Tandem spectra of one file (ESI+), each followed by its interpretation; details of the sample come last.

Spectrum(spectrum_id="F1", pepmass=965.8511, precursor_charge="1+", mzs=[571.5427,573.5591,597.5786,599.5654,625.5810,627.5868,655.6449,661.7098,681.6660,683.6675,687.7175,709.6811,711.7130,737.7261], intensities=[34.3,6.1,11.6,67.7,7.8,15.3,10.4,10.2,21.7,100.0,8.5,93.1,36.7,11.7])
Ion formula probably C61H114NaO6+. Elutes at 1834 s.
Peak assignments: 709.6811 C47H90NaO2+ | 683.6675 C45H88NaO2+ | 571.5427 C37H72NaO2+

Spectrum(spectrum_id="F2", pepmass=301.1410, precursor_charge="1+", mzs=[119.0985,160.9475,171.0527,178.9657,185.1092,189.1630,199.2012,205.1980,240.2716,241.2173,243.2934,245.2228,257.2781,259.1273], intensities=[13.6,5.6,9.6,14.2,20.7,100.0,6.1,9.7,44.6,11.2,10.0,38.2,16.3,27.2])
Ion formula probably C16H22NaO4+. This scan alone may not settle the call. Much of the strong signal is not assigned to this ion. Elutes at 1837 s.

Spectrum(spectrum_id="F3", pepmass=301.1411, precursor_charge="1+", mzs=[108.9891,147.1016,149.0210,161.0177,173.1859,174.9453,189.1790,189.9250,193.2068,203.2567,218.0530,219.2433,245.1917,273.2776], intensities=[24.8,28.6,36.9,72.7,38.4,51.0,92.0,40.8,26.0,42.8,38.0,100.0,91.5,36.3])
Ion formula probably C16H22NaO4+. Much of the strong signal is not assigned to this ion. Elutes at 1789 s.

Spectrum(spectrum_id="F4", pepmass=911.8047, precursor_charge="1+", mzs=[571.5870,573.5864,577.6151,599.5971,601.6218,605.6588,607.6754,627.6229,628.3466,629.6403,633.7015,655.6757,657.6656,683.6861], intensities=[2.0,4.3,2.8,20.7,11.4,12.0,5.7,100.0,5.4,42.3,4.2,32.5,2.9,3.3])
Ion formula probably C57H108NaO6+. This scan alone may not settle the call. Elutes at 1792 s.

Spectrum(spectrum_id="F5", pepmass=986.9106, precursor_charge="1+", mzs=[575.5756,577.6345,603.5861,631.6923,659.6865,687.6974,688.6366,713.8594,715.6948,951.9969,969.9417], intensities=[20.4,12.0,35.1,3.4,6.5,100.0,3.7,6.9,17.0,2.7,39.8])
Ion formula probably C63H120NO6+. Elutes at 1821 s.

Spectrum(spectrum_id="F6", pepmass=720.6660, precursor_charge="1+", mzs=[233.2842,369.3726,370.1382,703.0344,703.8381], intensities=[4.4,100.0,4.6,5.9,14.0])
Likely the lipid CE 22:3 (C49H82O2, [M+NH4]+). This scan alone may not settle the call. Confidence 0.71. Elutes at 1787 s.
Peak assignments: 369.3726 C24H49O2+

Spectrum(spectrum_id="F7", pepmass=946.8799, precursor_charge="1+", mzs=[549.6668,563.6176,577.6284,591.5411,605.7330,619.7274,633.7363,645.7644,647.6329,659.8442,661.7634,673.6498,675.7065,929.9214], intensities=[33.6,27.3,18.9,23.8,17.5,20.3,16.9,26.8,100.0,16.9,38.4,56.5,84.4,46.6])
Ion formula probably C60H116NO6+. Elutes at 1813 s.

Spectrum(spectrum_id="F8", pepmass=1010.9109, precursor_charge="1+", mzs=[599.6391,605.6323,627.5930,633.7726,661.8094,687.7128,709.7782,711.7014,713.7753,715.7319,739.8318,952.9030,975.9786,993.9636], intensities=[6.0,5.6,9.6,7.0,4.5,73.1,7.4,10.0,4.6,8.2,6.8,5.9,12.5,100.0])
Ion formula probably C65H120NO6+. Much of the strong signal is not assigned to this ion. Elutes at 1811 s.

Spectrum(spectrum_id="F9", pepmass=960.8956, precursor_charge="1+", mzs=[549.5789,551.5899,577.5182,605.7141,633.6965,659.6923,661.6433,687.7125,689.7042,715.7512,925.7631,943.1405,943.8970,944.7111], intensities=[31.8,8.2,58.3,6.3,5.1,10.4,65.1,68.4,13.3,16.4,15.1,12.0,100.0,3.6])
Ion formula probably C61H118NO6+. Elutes at 1827 s.

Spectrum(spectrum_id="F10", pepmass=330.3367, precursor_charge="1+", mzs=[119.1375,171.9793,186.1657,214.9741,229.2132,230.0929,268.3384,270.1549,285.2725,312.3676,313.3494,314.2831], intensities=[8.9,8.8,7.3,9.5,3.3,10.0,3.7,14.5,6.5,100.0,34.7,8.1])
Ion formula probably C20H44NO2+. Elutes at 1810 s.

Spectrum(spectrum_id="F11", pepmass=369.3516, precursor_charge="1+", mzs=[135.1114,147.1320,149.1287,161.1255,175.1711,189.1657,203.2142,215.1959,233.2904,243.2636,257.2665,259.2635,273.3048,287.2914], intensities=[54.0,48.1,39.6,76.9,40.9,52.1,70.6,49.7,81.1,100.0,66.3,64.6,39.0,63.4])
Composition C27H45+; not identified further. This scan alone may not settle the call. Much of the strong signal is not assigned to this ion. Elutes at 1810 s.

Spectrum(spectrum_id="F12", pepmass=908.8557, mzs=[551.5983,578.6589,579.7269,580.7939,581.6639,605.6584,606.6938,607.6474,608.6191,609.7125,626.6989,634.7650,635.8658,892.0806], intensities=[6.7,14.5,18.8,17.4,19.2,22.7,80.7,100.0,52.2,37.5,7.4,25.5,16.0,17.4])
Ion formula probably C57H112NO6+. The selected precursor is its M+2 isotope peak. Elutes at 1791 s.

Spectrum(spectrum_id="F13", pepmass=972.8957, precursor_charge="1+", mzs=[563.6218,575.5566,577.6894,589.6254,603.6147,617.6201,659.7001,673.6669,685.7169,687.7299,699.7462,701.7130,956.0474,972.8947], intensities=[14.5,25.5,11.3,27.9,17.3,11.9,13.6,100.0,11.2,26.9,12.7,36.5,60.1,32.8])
Ion formula probably C62H118NO6+. Elutes at 1805 s.

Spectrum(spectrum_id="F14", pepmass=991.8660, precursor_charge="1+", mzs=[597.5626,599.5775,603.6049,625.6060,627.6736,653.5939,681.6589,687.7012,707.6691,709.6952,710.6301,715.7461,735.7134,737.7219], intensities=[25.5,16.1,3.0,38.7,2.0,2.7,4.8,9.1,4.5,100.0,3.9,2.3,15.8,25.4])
Composition C63H116NaO6+; not identified further. This scan alone may not settle the call. Elutes at 1831 s.

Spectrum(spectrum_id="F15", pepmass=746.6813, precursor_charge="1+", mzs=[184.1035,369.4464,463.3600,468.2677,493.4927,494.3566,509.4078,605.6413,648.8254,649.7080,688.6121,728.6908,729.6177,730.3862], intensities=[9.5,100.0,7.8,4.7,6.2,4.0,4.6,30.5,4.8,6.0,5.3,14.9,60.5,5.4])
Ion formula probably C51H88NO2+. This scan alone may not settle the call. Elutes at 1804 s.

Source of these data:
Organism: Homo sapiens
Acquired on: LTQ Orbitrap Velos
Strain: Huh7 cell line
Treatment: vehicle (DMSO)
Material: cultured cells (lipid extract)
Method: positive ion mode lipidomics, LC-MS/MS
Time: 72 h
Data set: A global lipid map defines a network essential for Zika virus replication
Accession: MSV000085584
